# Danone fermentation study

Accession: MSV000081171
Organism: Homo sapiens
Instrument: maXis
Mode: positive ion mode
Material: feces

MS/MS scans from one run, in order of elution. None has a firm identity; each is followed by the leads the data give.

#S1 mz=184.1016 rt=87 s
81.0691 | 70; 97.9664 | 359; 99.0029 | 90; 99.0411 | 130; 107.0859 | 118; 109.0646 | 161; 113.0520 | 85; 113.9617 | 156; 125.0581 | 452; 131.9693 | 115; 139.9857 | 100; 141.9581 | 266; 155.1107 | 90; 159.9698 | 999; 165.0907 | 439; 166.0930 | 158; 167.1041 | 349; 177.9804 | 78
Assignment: Unknown.

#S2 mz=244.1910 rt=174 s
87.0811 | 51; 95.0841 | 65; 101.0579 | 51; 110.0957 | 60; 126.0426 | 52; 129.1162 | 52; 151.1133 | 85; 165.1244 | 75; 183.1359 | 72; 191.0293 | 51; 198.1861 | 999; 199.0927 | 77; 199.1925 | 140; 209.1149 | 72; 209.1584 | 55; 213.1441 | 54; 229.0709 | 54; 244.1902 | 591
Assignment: Best ion formula, uncertain: C13H26NO3+.

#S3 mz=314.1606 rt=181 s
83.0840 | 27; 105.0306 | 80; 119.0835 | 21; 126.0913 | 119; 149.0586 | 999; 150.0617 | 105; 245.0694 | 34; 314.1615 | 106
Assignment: Best ion formula, uncertain: C15H24NO6+. This scan alone may not settle the call.
Assigned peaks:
  126.0913 C7H12NO+
  149.0586 C9H9O2+
  314.1615 C15H24NO6+ (precursor)

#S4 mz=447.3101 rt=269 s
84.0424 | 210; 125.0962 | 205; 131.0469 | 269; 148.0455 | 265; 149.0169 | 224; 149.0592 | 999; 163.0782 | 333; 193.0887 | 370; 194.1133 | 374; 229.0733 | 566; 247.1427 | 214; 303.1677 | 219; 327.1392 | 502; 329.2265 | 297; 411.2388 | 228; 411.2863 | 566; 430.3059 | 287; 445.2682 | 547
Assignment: Best ion formula, uncertain: C27H43O5+. Some main peaks are unassigned, so the spectrum may be mixed.

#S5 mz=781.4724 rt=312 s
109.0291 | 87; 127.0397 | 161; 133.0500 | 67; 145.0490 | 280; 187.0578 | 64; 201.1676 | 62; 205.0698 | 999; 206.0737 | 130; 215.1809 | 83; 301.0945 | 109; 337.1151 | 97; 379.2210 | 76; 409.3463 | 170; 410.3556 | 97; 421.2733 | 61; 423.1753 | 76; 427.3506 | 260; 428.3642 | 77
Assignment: Best ion formula, uncertain: C42H69O13+. This scan alone may not settle the call.
Assigned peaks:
  145.0490 C6H9O4+
  205.0698 C8H13O6+

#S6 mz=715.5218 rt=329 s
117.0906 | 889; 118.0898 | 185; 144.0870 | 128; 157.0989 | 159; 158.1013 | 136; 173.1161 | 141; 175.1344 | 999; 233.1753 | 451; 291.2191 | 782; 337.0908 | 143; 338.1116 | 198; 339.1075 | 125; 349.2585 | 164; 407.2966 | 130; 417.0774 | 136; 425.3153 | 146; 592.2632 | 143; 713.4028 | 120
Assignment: Ion formula C36H75O13+; adduct and structure open. This scan alone may not settle the call.

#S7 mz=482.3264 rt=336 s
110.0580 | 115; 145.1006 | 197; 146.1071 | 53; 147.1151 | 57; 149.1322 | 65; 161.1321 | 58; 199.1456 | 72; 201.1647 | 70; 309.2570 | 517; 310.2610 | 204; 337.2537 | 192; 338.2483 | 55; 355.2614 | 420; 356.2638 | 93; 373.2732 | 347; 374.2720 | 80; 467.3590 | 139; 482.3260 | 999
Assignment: Best ion formula, uncertain: C30H44NO4+. This scan alone may not settle the call.

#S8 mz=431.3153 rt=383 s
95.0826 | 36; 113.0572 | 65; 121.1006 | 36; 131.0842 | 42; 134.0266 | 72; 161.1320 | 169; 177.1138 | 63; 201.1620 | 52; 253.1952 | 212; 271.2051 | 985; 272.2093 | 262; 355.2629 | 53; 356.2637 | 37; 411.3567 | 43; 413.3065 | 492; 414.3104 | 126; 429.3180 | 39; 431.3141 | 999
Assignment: Ion formula C27H43O4+; adduct and structure open. This scan alone may not settle the call.

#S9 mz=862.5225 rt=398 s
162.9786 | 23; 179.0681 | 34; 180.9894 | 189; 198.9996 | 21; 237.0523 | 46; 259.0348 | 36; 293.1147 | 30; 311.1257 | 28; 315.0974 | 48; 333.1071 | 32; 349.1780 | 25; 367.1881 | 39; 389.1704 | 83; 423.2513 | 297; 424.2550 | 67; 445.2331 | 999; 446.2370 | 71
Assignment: Tentatively dibutyl 2-dibutoxyphosphorylbutanedioate, CCCCOC(=O)CC(C(=O)OCCCC)P(=O)(OCCCC)OCCCC (C20H39O7P, [2M+NH4]+). Another ion of the same compound would help confirm this.
Assigned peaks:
  180.9894 C4H6O6P+
  237.0523 C15H9O3+
  315.0974 C14H20O6P+
  389.1704 C18H30O7P+
  423.2513 C27H35O4+

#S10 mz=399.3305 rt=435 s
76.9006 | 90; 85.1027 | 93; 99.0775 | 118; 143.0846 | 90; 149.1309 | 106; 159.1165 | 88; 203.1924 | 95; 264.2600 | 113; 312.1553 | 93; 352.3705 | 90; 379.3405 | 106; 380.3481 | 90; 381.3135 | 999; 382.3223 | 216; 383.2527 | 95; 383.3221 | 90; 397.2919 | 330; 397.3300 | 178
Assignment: Small ions: 143.0846 C11H11+.

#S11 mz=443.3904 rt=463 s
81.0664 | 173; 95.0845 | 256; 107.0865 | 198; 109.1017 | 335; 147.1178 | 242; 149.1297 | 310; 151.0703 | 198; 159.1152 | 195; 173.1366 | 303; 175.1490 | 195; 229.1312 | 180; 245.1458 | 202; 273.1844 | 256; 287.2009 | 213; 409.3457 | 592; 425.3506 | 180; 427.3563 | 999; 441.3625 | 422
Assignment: Ion formula C30H51O2+; adduct and structure open. This scan alone may not settle the call.

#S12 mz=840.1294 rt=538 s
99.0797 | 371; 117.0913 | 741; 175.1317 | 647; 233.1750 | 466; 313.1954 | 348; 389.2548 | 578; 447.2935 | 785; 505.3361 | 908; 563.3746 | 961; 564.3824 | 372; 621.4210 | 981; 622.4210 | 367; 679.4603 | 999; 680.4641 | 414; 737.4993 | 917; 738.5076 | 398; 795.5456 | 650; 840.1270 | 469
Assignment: Small ions: 99.0797 C6H11O+.

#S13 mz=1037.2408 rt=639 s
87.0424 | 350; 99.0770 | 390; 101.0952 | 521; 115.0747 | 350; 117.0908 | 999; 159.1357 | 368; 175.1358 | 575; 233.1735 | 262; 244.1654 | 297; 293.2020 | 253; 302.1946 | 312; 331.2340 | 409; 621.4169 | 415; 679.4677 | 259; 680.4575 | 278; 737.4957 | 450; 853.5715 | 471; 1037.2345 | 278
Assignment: Small ions: 117.0908 C6H13O2+, 115.0747 C6H11O2+, 101.0952 C6H13O+.

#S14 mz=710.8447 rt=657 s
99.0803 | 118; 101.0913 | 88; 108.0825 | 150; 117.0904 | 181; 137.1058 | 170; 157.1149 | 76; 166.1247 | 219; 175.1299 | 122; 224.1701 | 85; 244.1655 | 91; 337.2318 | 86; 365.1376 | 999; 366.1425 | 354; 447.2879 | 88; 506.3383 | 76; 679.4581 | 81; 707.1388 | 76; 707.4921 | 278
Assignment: Small ions: 117.0904 C6H13O2+, 99.0803 C6H11O+.

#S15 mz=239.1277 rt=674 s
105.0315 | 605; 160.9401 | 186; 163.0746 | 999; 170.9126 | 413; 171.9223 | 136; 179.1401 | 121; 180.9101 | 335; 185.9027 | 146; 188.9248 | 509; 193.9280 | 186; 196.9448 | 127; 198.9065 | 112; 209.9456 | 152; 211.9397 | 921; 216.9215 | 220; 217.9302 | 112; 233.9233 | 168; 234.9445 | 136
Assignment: Best ion formula, uncertain: C13H19O4+. Some main peaks are unassigned, so the spectrum may be mixed.
